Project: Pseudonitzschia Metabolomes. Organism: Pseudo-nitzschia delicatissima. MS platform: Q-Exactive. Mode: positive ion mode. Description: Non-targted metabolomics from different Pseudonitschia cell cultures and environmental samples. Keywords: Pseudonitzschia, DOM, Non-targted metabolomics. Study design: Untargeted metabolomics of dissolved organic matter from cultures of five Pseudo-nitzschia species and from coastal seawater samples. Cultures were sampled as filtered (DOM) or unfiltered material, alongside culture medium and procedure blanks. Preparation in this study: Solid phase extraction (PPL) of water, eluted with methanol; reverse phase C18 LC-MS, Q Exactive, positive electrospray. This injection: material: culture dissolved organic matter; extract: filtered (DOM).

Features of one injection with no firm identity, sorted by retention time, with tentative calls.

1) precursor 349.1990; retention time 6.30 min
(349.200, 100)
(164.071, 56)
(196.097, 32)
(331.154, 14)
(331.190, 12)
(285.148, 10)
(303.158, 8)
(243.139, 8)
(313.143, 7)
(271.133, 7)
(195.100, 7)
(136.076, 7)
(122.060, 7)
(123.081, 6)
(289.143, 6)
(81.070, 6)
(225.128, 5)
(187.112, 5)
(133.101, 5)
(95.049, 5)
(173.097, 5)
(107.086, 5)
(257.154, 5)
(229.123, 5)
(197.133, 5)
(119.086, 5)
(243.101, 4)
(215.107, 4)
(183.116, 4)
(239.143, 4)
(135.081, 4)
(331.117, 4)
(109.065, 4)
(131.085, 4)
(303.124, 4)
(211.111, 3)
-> C20H29O5+; most likely C20H28O5 as [M+H]+. No structure assigned.

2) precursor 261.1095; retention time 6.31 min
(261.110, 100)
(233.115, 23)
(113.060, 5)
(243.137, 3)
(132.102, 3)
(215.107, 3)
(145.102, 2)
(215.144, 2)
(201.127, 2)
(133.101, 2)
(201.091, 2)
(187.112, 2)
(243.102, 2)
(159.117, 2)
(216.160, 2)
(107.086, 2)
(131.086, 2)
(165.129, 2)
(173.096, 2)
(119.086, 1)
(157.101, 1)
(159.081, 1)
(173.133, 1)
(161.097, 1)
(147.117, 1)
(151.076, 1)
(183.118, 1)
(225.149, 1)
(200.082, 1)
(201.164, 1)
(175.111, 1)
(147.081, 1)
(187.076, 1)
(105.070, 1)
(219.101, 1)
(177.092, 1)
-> Ion formula C13H18NaO4+; adduct and structure open. A better scan would help confirm this.
Peak assignments: 107.086 C8H11+; 113.060 C6H9O2+; 119.086 C9H11+; 131.086 C10H11+; 133.101 C10H13+; 145.102 C11H13+; 157.101 C12H13+; 159.081 C11H11O+; 159.117 C12H15+; 173.096 C12H13O+ (CH5NaO3 lost); 187.112 C13H15O+ (H3NaO3 lost); 201.091 C13H13O2+ (H5NaO2 lost); 233.115 C12H18NaO3+ (CO lost); 261.110 C13H18NaO4+ (precursor)

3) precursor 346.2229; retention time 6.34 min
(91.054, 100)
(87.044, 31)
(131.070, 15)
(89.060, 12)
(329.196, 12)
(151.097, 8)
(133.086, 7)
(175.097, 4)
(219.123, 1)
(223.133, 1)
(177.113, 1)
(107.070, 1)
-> [M+NH4]+ of C17H28O6; best candidate, uncertain: OCCOCCOCCOCCOCCOCc1ccccc1.
Candidates for C17H28O6 [M+NH4]+, with the chance of each: OCCOCCOCCOCCOCCOCc1ccccc1 (0.68); not listed (0.32)
Peak assignments: 87.044 C4H7O2+; 89.060 C4H9O2+; 91.054 C7H7+; 131.070 C6H11O3+; 133.086 C6H13O3+; 151.097 C6H15O4+; 329.196 C17H29O6+ (NH3 lost)

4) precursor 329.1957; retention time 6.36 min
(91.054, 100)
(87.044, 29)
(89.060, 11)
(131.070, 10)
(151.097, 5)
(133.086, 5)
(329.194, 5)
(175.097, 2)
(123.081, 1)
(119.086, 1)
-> Ion formula probably C17H29O6+.
Peak assignments: 87.044 C4H7O2+; 89.060 C4H9O2+; 91.054 C7H7+; 131.070 C6H11O3+; 133.086 C6H13O3+; 151.097 C6H15O4+; 329.194 C17H29O6+ (precursor)

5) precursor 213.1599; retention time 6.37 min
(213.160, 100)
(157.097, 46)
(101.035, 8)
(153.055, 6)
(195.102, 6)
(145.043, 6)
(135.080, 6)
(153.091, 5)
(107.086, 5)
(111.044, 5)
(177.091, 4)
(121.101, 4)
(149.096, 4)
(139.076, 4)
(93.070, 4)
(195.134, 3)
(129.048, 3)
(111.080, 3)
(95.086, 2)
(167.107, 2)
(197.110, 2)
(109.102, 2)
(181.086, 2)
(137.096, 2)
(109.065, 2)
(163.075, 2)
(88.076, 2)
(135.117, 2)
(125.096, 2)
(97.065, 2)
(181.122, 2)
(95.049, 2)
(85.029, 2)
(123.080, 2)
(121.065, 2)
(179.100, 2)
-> Ion formula probably C11H21N2O2+.
Peak assignments: 88.076 C4H10NO+; 93.070 C7H9+; 95.086 C7H11+; 101.035 C3H5N2O2+; 107.086 C8H11+; 109.065 C7H9O+; 109.102 C8H13+; 111.044 C6H7O2+; 111.080 C7H11O+; 121.101 C9H13+ (C2H8N2O2 lost); 125.096 C8H13O+ (C3H8N2O lost); 135.080 C9H11O+ (C2H10N2O lost); 135.117 C10H15+ (CH6N2O2 lost); 137.096 C9H13O+ (C2H8N2O lost); 139.076 C8H11O2+ (C3H10N2 lost); 149.096 C10H13O+ (CH8N2O lost); 153.091 C9H13O2+ (C2H8N2 lost); 157.097 C7H13N2O2+ (C4H8 lost); 167.107 C10H15O2+ (CH6N2 lost); 213.160 C11H21N2O2+ (precursor)

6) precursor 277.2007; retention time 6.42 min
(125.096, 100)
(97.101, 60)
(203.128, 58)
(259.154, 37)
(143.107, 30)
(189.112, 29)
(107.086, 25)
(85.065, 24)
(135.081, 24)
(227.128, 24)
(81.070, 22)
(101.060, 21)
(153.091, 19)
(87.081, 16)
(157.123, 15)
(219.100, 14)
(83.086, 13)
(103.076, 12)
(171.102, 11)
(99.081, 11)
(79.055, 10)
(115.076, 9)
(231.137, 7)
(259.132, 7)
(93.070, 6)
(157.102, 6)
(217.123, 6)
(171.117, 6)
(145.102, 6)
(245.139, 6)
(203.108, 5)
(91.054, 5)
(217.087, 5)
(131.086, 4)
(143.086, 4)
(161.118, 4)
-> Ion formula probably C14H29O5+.
Peak assignments: 79.055 C6H7+; 81.070 C6H9+; 83.086 C6H11+; 85.065 C5H9O+; 87.081 C5H11O+; 91.054 C7H7+; 93.070 C7H9+; 97.101 C7H13+; 99.081 C6H11O+; 101.060 C5H9O2+; 103.076 C5H11O2+; 107.086 C8H11+; 115.076 C6H11O2+; 125.096 C8H13O+; 131.086 C10H11+; 135.081 C9H11O+; 143.086 C11H11+; 143.107 C8H15O2+; 145.102 C11H13+; 157.123 C9H17O2+; 161.118 C8H17O3+; 189.112 C9H17O4+ (C5H12O lost); 203.128 C10H19O4+ (C4H10O lost)

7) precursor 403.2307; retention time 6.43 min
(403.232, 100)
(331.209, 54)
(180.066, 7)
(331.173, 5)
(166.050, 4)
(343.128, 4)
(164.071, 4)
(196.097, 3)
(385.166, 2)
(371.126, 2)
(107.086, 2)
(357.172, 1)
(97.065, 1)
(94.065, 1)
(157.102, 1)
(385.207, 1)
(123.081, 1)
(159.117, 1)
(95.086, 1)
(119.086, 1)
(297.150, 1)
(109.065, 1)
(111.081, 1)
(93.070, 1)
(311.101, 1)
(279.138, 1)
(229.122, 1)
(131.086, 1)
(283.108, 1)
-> C18H36NaO8+; most likely C18H36O8 as [M+Na]+. No structure assigned. A better scan would help confirm this.
Candidates for C18H36O8 [M+Na]+, with the chance of each: CCC(C)COCCOCCOCCOCCOCCOCCC(=O)O (0.24); CCCCCOCCOCCOCCOCCOCCOCCC(=O)O (0.19); CC(O)COC(C)COC(C)COC(C)COC(C)COCCC(=O)O (0.05); not listed (0.52)
Peak assignments: 331.173 C14H28NaO7+ (C4H8O lost); 331.209 C15H32NaO6+ (C3H4O2 lost); 403.232 C18H36NaO8+ (precursor)

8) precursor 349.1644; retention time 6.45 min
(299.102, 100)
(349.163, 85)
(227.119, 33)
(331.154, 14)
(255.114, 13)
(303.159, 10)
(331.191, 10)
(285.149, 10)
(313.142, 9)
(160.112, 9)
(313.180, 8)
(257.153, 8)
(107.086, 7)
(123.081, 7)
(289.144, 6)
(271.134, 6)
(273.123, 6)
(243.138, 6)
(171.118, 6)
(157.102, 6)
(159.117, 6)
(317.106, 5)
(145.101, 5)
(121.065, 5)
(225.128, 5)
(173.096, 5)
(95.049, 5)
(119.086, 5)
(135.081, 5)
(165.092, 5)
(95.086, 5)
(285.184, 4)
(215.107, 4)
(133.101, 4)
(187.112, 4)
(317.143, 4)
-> Ion formula C19H25O6+; adduct and structure open.
